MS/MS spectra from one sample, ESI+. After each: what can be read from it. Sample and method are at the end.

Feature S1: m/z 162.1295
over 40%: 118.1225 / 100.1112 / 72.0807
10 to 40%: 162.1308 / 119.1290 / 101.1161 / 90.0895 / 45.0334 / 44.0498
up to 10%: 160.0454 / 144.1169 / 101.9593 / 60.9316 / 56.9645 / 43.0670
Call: By mass alone: 100.1112 C6H14N+, 72.0807 C4H10N+, 44.0498 C2H6N+.

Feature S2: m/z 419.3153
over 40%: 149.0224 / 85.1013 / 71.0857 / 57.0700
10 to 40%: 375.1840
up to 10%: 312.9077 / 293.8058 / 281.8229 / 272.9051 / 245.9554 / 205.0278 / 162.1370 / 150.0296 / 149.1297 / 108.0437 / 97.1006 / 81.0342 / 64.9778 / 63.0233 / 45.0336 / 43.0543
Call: Candidate ion formulas, none certain: C26H43O4+ (score 0.84, explains 64%). Under C26H43O4+: assigned ions: 149.0224 C8H5O3+, 97.1006 C7H13+, 85.1013 C6H13+, 71.0857 C5H11+, 63.0233 C5H3+, 57.0700 C4H9+, 45.0336 C2H5O+, 43.0543 C3H7+. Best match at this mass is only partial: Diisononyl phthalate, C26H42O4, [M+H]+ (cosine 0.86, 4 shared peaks).

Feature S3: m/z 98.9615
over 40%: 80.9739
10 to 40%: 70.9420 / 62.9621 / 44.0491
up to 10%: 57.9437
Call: Likely inorganic or metal-containing ion. (p = 0.65).

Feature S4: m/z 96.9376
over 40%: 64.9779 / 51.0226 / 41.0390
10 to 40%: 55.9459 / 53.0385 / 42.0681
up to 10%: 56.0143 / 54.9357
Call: Unassigned.

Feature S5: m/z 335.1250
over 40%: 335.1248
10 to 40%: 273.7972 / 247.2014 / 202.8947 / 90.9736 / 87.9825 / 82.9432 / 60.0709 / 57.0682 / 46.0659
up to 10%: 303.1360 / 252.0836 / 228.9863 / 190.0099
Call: Tentative composition C19H20NaO4+. This scan alone may not settle the call. Some main peaks are unassigned, so the spectrum may be mixed.

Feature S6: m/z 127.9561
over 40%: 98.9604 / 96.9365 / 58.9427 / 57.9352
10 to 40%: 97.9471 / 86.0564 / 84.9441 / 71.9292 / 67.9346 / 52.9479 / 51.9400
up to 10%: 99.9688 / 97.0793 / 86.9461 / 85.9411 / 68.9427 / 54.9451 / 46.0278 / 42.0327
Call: Likely inorganic or metal-containing ion. (p = 0.80).

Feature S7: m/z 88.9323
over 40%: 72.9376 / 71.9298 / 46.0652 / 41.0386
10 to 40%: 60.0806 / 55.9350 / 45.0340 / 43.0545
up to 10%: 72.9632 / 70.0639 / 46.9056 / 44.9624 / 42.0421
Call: Likely iron adduct ion: FeHO2+. (p = 0.97).

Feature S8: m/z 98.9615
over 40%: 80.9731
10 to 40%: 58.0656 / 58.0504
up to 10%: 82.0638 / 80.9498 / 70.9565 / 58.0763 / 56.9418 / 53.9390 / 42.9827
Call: Likely inorganic or metal-containing ion. (p = 0.65).

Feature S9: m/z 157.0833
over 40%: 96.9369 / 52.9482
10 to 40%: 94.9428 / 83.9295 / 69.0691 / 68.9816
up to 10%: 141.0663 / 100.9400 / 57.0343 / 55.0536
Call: Likely inorganic or metal-containing ion. (p = 0.80).

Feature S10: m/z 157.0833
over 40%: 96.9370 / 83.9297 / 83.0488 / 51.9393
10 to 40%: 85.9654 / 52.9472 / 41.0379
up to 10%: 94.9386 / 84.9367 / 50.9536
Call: Likely inorganic or metal-containing ion. (p = 0.80).

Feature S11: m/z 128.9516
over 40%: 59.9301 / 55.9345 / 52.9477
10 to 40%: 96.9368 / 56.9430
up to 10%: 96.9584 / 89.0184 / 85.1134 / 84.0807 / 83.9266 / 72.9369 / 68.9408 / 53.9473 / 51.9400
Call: Likely inorganic or metal-containing ion. (p = 0.80).

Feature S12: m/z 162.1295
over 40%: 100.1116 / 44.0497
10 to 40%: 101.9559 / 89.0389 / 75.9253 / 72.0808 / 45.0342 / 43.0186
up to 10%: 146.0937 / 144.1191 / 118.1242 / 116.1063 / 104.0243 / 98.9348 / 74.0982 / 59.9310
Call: By mass alone: 100.1116 C6H14N+, 89.0389 C7H5+, 72.0808 C4H10N+, 44.0497 C2H6N+.

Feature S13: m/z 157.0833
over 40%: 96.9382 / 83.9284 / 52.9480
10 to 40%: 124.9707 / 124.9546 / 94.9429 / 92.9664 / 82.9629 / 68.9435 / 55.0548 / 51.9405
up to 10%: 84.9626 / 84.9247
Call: Likely inorganic or metal-containing ion. (p = 0.80).

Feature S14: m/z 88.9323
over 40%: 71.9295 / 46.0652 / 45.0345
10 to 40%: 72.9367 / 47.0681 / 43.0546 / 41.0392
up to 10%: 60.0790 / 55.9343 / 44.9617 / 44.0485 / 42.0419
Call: Likely iron adduct ion: FeHO2+. (p = 0.97).

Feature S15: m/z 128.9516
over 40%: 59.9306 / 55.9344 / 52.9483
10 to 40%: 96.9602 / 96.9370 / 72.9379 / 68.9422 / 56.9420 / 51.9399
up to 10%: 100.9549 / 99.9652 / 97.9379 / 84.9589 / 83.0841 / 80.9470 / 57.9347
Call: Likely inorganic or metal-containing ion. (p = 0.80).

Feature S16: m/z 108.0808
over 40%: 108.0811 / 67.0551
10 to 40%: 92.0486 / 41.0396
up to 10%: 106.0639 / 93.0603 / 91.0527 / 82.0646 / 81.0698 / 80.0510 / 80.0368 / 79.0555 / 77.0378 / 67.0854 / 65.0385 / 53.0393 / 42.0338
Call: Tentative composition C7H10N+. This spectrum alone may not be enough to confirm it.

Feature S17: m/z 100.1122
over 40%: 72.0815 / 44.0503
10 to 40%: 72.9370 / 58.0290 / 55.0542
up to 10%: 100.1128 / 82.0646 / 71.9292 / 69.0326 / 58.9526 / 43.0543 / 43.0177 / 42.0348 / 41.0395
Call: [M+H-H2O]+ of C6H15NO; best candidate, uncertain: N,N-Diethylethanolamine, CCN(CC)CCO. Another ion of the same compound would help confirm this. (p = 0.54).
Fragment ions: 41.0395 C3H5+ (C3H9N lost); 44.0503 C2H6N+ (C4H8 lost); 55.0542 C4H7+ (C2H7N lost); 72.0815 C4H10N+ (C2H4 lost); 100.1128 precursor

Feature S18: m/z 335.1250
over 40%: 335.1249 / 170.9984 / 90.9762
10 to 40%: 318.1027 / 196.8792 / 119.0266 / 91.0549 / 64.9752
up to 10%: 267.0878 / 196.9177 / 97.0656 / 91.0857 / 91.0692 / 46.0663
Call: Tentative composition C19H20NaO4+. Some main peaks are unassigned, so the spectrum may be mixed.

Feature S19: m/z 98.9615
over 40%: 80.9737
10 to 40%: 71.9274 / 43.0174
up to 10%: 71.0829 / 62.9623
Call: Likely inorganic or metal-containing ion. (p = 0.65).

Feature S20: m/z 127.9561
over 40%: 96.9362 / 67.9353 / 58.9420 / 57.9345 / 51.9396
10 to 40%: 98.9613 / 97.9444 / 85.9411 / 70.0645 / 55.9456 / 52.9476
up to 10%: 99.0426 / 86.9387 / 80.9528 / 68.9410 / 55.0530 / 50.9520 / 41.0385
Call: Likely inorganic or metal-containing ion. (p = 0.80).

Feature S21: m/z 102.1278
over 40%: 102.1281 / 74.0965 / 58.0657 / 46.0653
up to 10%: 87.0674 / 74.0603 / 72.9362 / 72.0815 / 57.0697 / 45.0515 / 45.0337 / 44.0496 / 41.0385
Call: [M+H]+ of C6H15N, probably Triethylamine, CCN(CC)CC. Likely class: Organonitrogen compounds. (p = 0.80).
Fragment ions: 41.0385 C3H5+ (C3H11N lost); 44.0496 C2H6N+ (C4H10 lost); 46.0653 C2H8N+ (C4H8 lost); 57.0697 C4H9+ (C2H7N lost); 58.0657 C3H8N+ (C3H8 lost); 72.0815 C4H10N+ (C2H6 lost); 74.0965 C4H12N+ (C2H4 lost); 102.1281 precursor
Structure candidates for C6H15N [M+H]+, most likely first: Triethylamine, CCN(CC)CC: 0.80; something else: 0.20

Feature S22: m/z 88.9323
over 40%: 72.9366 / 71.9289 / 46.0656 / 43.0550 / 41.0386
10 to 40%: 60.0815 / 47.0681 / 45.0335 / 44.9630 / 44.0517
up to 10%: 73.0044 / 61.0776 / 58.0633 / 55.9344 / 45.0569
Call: Likely iron adduct ion: FeHO2+. (p = 0.97).

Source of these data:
Organism: Homo sapiens
MS platform: 6545 Q-TOF LC/MS
Study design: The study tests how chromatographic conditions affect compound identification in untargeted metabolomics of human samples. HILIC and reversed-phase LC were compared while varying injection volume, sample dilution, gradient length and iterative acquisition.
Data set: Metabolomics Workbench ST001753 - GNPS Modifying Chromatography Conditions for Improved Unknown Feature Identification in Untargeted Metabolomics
